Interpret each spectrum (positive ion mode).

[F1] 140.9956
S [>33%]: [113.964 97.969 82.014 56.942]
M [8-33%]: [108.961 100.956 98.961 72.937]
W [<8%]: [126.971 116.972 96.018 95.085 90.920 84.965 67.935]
Likely inorganic or metal-containing ion. Confidence 0.80. tR 50 s.

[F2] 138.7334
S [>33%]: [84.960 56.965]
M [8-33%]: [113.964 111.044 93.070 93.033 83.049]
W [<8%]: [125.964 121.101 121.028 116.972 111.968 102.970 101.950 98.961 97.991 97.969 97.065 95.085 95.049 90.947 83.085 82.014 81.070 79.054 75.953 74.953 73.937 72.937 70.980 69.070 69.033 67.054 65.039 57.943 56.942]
Formula: undetermined. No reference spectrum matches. tR 51 s.

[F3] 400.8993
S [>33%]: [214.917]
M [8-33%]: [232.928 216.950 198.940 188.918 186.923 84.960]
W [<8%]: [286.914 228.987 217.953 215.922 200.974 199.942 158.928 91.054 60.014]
Likely inorganic or metal-containing ion. Confidence 0.80. tR 57 s.

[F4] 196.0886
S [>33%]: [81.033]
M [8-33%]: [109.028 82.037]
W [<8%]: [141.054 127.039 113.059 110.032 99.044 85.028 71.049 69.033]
Best ion formula, uncertain: C7H15O6+. What was isolated is the M+1 isotope of that ion. Confidence 0.57. tR 75 s.

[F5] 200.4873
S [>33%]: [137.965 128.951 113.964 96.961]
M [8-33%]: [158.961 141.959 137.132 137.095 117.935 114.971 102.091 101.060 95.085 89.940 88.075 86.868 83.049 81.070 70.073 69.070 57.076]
Formula: undetermined. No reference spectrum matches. tR 75 s.

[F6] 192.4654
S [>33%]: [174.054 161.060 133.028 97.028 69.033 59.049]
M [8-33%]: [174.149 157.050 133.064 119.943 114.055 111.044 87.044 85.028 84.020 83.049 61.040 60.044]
Formula: undetermined. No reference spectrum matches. tR 76 s.

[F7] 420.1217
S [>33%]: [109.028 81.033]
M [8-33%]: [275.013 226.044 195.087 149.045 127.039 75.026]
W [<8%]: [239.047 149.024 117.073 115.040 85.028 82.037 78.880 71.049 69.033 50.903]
Ranked ion formulas (unconfirmed): C19H22N3O6S+ (78% of fragment height). Top candidate: [M+H]+ of C19H21N3O6S. Under C19H22N3O6S+: peaks explained: 226.044 C12H8N3S+, 195.087 C7H15O6+, 149.045 C5H9O5+, 149.024 C8H5O3+, 127.039 C6H7O3+, 109.028 C6H5O2+, 85.028 C4H5O2+, 81.033 C5H5O+, 75.026 C3H7S+, 69.033 C4H5O+. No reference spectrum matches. tR 79 s.

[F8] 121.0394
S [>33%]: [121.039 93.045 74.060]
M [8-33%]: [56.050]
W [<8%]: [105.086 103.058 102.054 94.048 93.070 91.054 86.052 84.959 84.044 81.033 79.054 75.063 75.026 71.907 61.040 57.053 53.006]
Likely formula C6H4N2O ([M+H]+, ion C6H5N2O+). tR 79 s.

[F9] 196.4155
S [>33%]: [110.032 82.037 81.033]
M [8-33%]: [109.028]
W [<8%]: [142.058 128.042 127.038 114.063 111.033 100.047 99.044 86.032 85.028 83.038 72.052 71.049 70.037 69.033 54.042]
Formula: undetermined. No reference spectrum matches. tR 80 s.

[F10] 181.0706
S [>33%]: [81.033 [C5H5O+ (CH8O5 lost)]]
M [8-33%]: [132.044 109.028 [C6H5O2+ (H8O4 lost)] 105.033 85.028 [C4H5O2+ (C2H8O4 lost)] 69.033 [C4H5O+ (C2H8O5 lost)]]
W [<8%]: [164.071 163.940 163.148 163.112 145.930 137.060 136.075 135.117 127.040 123.081 123.044 121.101 111.968 107.086 99.044 93.069 81.070 80.075 79.054 71.049 57.034 54.077 53.039]
Tentatively myo-Inositol, OC1C(O)C(O)C(O)C(O)C1O or a related isomer (C6H12O6, [M+H]+). Class: Organooxygen compounds. Confidence 0.58. tR 80 s.
Candidates for C6H12O6 [M+H]+, with the chance of each: 0.58 myo-Inositol, OC1C(O)C(O)C(O)C(O)C1O; 0.42 other

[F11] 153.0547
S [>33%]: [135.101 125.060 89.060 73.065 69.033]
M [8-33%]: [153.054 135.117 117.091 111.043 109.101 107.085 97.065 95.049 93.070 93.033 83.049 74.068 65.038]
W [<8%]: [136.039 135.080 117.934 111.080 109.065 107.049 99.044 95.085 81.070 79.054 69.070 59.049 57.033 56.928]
Ion formula C8H9O3+; adduct and structure open. tR 81 s.

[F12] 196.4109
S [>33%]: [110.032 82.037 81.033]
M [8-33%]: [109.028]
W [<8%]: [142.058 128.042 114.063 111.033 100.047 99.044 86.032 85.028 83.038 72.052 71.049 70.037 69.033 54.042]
Formula: undetermined. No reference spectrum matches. tR 82 s.

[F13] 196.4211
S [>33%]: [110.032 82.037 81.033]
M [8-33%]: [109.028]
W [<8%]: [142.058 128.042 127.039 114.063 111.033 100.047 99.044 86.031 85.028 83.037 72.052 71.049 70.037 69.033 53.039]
Formula: undetermined. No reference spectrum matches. tR 82 s.

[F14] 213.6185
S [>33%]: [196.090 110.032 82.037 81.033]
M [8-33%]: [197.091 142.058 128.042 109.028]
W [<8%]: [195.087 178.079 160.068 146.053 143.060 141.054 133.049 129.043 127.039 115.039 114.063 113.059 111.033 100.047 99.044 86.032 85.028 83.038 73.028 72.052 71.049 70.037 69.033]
Formula: undetermined. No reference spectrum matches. tR 83 s.

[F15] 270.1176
S [>33%]: [109.028 [C6H5O2+ (C3H15NO6 lost)] 81.033 [C5H5O+ (C4H15NO7 lost)]]
M [8-33%]: [195.086 [C7H15O6+ (C2H5NO2 lost)] 141.054 [C7H9O3+ (C2H11NO5 lost)] 127.039 [C6H7O3+ (C3H13NO5 lost)] 113.059 [C6H9O2+ (C3H11NO6 lost)] 76.039 [C2H6NO2+ (C7H14O6 lost)]]
W [<8%]: [234.076 188.071 177.075 162.915 159.065 139.039 137.060 110.032 99.044 [C5H7O2+ (C4H13NO6 lost)] 85.028 82.037 71.049 69.033 55.054]
Best ion formula, uncertain: C9H20NO8+. Another ion of the same compound would help confirm this. Confidence 0.76. tR 85 s.

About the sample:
Listed for the study as a whole: Aspergillaceae sp., Meruliaceae sp.
MS platform: Q Exactive Plus
Extract: 50/50 methanol/water
Material: unwetted wood shavings
Dataset: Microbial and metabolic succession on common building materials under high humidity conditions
Tags: metabolomics, built environment, wood
Accession: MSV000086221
